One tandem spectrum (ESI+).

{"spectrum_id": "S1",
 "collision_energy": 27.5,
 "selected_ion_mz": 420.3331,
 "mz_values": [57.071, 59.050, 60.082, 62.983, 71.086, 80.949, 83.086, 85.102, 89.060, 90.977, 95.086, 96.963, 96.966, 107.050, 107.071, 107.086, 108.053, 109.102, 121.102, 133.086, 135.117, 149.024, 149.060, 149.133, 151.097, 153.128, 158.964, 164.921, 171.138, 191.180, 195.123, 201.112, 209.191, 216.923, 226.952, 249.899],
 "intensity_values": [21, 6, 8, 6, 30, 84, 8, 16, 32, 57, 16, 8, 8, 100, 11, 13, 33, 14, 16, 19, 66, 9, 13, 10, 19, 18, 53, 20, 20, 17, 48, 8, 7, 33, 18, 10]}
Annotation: Main product ions: 195.123 C8H19O5+, 107.050 C7H7O+. Tentative composition C22H46NO6+. (p = 0.58). RT 770 s.

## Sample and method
Organism: Homo sapiens
MS platform: Thermo Q Exactive Orbitrap
Sample metadata: clinical group: healthy; material: adipose tissue; extract: hexane phase (neutral lipids); chromatography: Reversed phase; Thermo Accucore C18 (150 x 2.1mm,2.6um); extraction phase: HEX; sample source: Abdominal WAT
Dataset: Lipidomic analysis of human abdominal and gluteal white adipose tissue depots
